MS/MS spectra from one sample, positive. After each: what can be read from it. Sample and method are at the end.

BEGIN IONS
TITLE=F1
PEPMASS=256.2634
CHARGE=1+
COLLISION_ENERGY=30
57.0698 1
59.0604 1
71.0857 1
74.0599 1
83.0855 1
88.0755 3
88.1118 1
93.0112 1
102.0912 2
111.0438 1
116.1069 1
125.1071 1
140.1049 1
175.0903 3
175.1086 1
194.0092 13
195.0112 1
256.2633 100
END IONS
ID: Tentative composition C16H34NO+. tR 23.9 min.

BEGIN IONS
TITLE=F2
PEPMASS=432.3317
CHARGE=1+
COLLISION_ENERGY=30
91.0671 46
119.0856 48 C9H11+
159.0658 100 C7H11O4+
355.2839 48 C21H39O4+ loss of C2H7NO2
END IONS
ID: Tentative composition C23H46NO6+. tR 23.9 min.

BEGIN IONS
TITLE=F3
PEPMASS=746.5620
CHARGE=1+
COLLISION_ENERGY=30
89.0597 56 C4H9O2+
106.0097 20
133.0859 100 C6H13O3+
247.7374 16
266.8084 17
609.3903 17
END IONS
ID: Tentative composition C37H80NO13+. (p = 0.69). tR 23.8 min.
Structure candidates for C37H76O13 [M+NH4]+, most likely first: CCCCCCCCCCCCCOCCOCCOCCOCCOCCOCCOCCOCCOCCOCCOCCOCCO 16% | CC(C)CCCCCCCCCCOCCOCCOCCOCCOCCOCCOCCOCCOCCOCCOCCOCCO 3% | none of these 81%

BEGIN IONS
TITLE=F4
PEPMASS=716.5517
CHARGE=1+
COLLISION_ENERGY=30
89.0595 100 C4H9O2+
133.0860 95 C6H13O3+
184.0725 26 C9H12O4+•
418.1187 22
541.0436 29
END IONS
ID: Tentative composition C36H78NO12+. (p = 0.62). tR 23.8 min.

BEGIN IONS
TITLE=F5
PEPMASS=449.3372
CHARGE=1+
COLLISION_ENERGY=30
56.0577 7
59.0603 100 C2H7N2+
290.3008 8
377.7784 7
END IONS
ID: Tentative composition C26H45N2O4+. This scan alone may not settle the call. (p = 0.88). tR 23.8 min.

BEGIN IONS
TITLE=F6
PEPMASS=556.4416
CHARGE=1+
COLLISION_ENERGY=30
89.0595 100 C4H9O2+
133.0856 92 C6H13O3+
177.1117 27 C8H17O4+
371.2239 15
390.6653 12
END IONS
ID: [M+NH4]+ of C28H58O9; probably Octaethylene glycol monododecyl ether, CCCCCCCCCCCCOCCOCCOCCOCCOCCOCCOCCOCCO or a near isomer. (p = 0.75). tR 23.8 min.
Structure candidates for C28H58O9 [M+NH4]+, most likely first: Octaethylene glycol monododecyl ether, CCCCCCCCCCCCOCCOCCOCCOCCOCCOCCOCCOCCO 75% | none of these 25%

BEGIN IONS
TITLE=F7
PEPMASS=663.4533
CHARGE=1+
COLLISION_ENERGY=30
287.9554 4
439.2057 24
459.6699 4
495.2654 100 C30H40O4P+ loss of C12H24
496.2737 5
551.3284 47 C34H48O4P+ loss of C8H16
607.3899 20 C38H56O4P+ loss of C4H8
END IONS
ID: [M+H]+ of C42H63O4P, probably Tris(2,4-di-tert-butylphenyl)phosphate, CC(C)(C)c1ccc(OP(=O)(Oc2ccc(C(C)(C)C)cc2C(C)(C)C)Oc2ccc(C(C)(C)C)cc2C(C)(C)C)c(C(C)(C)C)c1. (p = 0.80). tR 23.8 min.
Structure candidates for C42H63O4P [M+H]+, most likely first: Tris(2,4-di-tert-butylphenyl)phosphate, CC(C)(C)c1ccc(OP(=O)(Oc2ccc(C(C)(C)C)cc2C(C)(C)C)Oc2ccc(C(C)(C)C)cc2C(C)(C)C)c(C(C)(C)C)c1 80% | tris(3,5-ditert-butylphenyl) phosphate, CC(C)(C)c1cc(OP(=O)(Oc2cc(C(C)(C)C)cc(C(C)(C)C)c2)Oc2cc(C(C)(C)C)cc(C(C)(C)C)c2)cc(C(C)(C)C)c1 4% | none of these 16%

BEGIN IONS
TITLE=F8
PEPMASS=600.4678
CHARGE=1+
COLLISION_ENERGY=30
89.0596 95 C4H9O2+
133.0854 100 C6H13O3+
177.1132 29
260.8561 12
335.8623 15
375.7828 16
415.2617 19
END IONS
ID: [M+NH4]+ of C30H62O10; a weak lead is Polidocanol, CCCCCCCCCCCCOCCOCCOCCOCCOCCOCCOCCOCCOCCO or something close to it. This scan alone may not settle the call. (p = 0.57). tR 23.8 min.
Structure candidates for C30H62O10 [M+NH4]+, most likely first: Polidocanol, CCCCCCCCCCCCOCCOCCOCCOCCOCCOCCOCCOCCOCCO 57% | CCCCCCOCCOCCOCCOCCOCCOCCOCCOCCOCCOCCCCCC 10% | CCCCCCCOCCOCCOCCOCCOCCOCCOCCOCCOCCOCCCCC 9% | CCCCCCCCOCCOCCOCCOCCOCCOCCOCCOCCOCCOCCCC 3% | none of these 21%

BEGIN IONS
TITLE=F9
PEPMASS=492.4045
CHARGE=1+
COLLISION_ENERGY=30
102.1276 100 C6H16N+
END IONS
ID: Tentative composition C30H54NO4+. (p = 0.64). tR 23.8 min.

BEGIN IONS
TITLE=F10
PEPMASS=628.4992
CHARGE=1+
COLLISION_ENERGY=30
89.0596 88 C4H9O2+
133.0858 100 C6H13O3+
149.8505 12
177.1123 22 C8H17O4+
229.2055 16
END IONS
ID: Ion C32H70NO10+, likely [M+NH4]+ of C32H66O10; structure open. (p = 0.72). tR 23.8 min.
Structure candidates for C32H66O10 [M+NH4]+, most likely first: CCCCCCCCCCCCCCOCCOCCOCCOCCOCCOCCOCCOCCOCCO 29% | CCCCCCCCOCCOCCOCCOCCOCCOCCOCCOCCOCCOCCCCCC 8% | CCCCCCCOCCOCCOCCOCCOCCOCCOCCOCCOCCOCCCCCCC 7% | none of these 56%

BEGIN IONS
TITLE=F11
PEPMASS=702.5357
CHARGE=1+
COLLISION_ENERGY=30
89.0593 98 C4H9O2+
133.0857 100 C6H13O3+
177.1125 41 C8H17O4+
399.4488 18
479.9394 16
END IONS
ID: Ion C35H76NO12+, likely [M+NH4]+ of C35H72O12; structure open. (p = 0.81). tR 23.8 min.
Structure candidates for C35H72O12 [M+NH4]+, most likely first: CCCCCCCCCCCCCOCCOCCOCCOCCOCCOCCOCCOCCOCCOCCOCCO 49% | CC(C)CCCCCCCCCCOCCOCCOCCOCCOCCOCCOCCOCCOCCOCCOCCO 3% | none of these 48%

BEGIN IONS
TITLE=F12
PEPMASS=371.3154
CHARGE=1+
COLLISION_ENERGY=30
111.0446 34 C6H7O2+
129.0546 100 C6H9O3+
142.8909 21
252.7797 23
END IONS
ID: Tentative composition C22H43O4+. (p = 0.90). tR 23.9 min.

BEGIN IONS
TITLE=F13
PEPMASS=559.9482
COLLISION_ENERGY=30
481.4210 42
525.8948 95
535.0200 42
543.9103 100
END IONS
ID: Likely inorganic or metal-containing ion. (p = 0.65). tR 23.8 min.

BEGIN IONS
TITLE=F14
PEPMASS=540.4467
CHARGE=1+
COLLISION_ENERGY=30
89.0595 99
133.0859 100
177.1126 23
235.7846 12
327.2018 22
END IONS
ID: [M+NH4]+ of C28H58O8; a weak lead is CCCCCCCCCCCCCCOCCOCCOCCOCCOCCOCCOCCO or something close to it. Class: Organooxygen compounds. (p = 0.60). tR 23.8 min.
Structure candidates for C28H58O8 [M+NH4]+, most likely first: CCCCCCCCCCCCCCOCCOCCOCCOCCOCCOCCOCCO 60% | none of these 40%

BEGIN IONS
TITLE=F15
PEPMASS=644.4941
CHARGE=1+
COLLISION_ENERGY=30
89.0594 90 C4H9O2+
133.0859 100 C6H13O3+
177.1131 39
198.7677 18
541.6767 21
END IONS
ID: [M+NH4]+ of C32H66O11; a weak lead is CCCCCCCCCCCCOCCOCCOCCOCCOCCOCCOCCOCCOCCOCCO or something close to it. Class: Organooxygen compounds. (p = 0.52). tR 23.8 min.
Structure candidates for C32H66O11 [M+NH4]+, most likely first: CCCCCCCCCCCCOCCOCCOCCOCCOCCOCCOCCOCCOCCOCCO 52% | CCCCCCOCCOCCOCCOCCOCCOCCOCCOCCOCCOCCOCCCCCC 9% | none of these 39%

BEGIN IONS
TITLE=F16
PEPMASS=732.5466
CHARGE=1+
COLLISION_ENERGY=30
89.0595 81 C4H9O2+
133.0861 100 C6H13O3+
178.8296 34
339.7706 36
662.2955 36
END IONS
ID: Ion C36H78NO13+, likely [M+NH4]+ of C36H74O13; structure open. (p = 0.72). tR 23.8 min.
Structure candidates for C36H74O13 [M+NH4]+, most likely first: CCCCCCCCCCCCOCCOCCOCCOCCOCCOCCOCCOCCOCCOCCOCCOCCO 26% | CCCCCCCOCCOCCOCCOCCOCCOCCOCCOCCOCCOCCOCCOCCOCCCCC 3% | none of these 71%

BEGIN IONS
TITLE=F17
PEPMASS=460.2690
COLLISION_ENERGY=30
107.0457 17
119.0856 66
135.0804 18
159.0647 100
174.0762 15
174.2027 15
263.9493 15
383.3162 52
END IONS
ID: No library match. Formula: undetermined. Small ions: 174.0762 C7H12NO4+, 159.0647 C7H11O4+, 135.0804 C9H11O+, 119.0856 C9H11+. The spectrum may be mixed. tR 23.8 min.

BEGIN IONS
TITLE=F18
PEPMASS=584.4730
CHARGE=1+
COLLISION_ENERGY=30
89.0595 100 C4H9O2+
133.0857 97 C6H13O3+
177.1115 22 C8H17O4+
254.2872 14
307.1175 12
328.1444 14
END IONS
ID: [M+NH4]+ of C30H62O9; a weak lead is CCCCCCCCCCCCCCOCCOCCOCCOCCOCCOCCOCCOCCO or something close to it. Class: Organooxygen compounds. (p = 0.59). tR 23.9 min.
Structure candidates for C30H62O9 [M+NH4]+, most likely first: CCCCCCCCCCCCCCOCCOCCOCCOCCOCCOCCOCCOCCO 59% | none of these 41%

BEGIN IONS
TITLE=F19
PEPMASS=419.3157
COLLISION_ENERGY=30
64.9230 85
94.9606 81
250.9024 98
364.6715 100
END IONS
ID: The ion is C26H43O4+. This scan alone may not settle the call. Much of the strong signal is not assigned to this ion. tR 23.9 min.

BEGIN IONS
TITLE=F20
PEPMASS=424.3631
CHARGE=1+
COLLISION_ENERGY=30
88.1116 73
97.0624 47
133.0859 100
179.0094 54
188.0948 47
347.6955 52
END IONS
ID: Tentative composition C22H50NO6+. Much of the strong signal is not assigned to this ion. tR 23.8 min.

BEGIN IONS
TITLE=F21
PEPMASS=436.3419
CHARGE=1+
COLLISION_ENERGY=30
57.0698 9 C4H9+
71.0854 15 C5H11+
113.1322 2
149.0231 100 C8H5O3+
167.0338 21 C8H7O4+
END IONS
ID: Ion C26H46NO4+, likely [M+NH4]+ of C26H42O4; structure open. (p = 0.93). tR 23.8 min.
Structure candidates for C26H42O4 [M+NH4]+, most likely first: Dinonyl phthalate, CCCCCCCCCOC(=O)c1ccccc1C(=O)OCCCCCCCCC 11% | Octyl decyl phthalate, CCCCCCCCCCOC(=O)c1ccccc1C(=O)OCCCCCCCC 5% | 1-O-heptyl 2-O-undecyl benzene-1,2-dicarboxylate, CCCCCCCCCCCOC(=O)c1ccccc1C(=O)OCCCCCCC 4% | bis(2-ethylheptyl) benzene-1,2-dicarboxylate, CCCCCC(CC)COC(=O)c1ccccc1C(=O)OCC(CC)CCCCC 3% | none of these 77%

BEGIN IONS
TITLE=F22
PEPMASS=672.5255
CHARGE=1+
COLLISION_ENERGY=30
89.0596 73 C4H9O2+
133.0858 100 C6H13O3+
177.1128 36
184.9446 18
201.8731 16
218.9815 17
466.8271 17
END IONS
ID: [M+NH4]+ of C34H70O11; a weak lead is CCCCCCCCCCCCCCOCCOCCOCCOCCOCCOCCOCCOCCOCCOCCO or something close to it. This scan alone may not settle the call. (p = 0.50). tR 23.8 min.
Structure candidates for C34H70O11 [M+NH4]+, most likely first: CCCCCCCCCCCCCCOCCOCCOCCOCCOCCOCCOCCOCCOCCOCCO 20% | CCCCCCCOCCOCCOCCOCCOCCOCCOCCOCCOCCOCCOCCCCCCC 3% | CCCCCCCCOCCOCCOCCOCCOCCOCCOCCOCCOCCOCCOCCCCCC 3% | none of these 74%

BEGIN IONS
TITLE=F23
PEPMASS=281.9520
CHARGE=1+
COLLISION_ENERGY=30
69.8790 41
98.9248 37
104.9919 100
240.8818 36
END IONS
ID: Likely inorganic or metal-containing ion. (p = 0.65) The spectrum may be mixed. tR 23.8 min.

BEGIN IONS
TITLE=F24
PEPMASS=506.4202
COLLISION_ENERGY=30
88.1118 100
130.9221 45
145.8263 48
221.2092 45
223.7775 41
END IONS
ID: Tentative composition C31H56NO4+. Much of the strong signal is not assigned to this ion. tR 23.8 min.

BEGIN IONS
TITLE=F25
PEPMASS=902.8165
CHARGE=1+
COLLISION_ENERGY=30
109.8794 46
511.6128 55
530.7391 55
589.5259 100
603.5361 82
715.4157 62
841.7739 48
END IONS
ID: The ion is C57H108NO6+. tR 23.8 min.

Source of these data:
Source: Caenorhabditis elegans
Acquired on: Thermo Orbitrap ID-X Tribrid
Study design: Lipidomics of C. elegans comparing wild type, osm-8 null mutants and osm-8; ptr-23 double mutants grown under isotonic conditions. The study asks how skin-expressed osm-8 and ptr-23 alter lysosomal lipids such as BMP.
Sample: method: positive mode lipidomics, C18; time: day 1 adult; genotype: osm-8(dr170) ptr-23(dr180) double mutant; material: whole worms (day 1 adults); medium: NGM plates with OP50, 51 mM NaCl
Dataset: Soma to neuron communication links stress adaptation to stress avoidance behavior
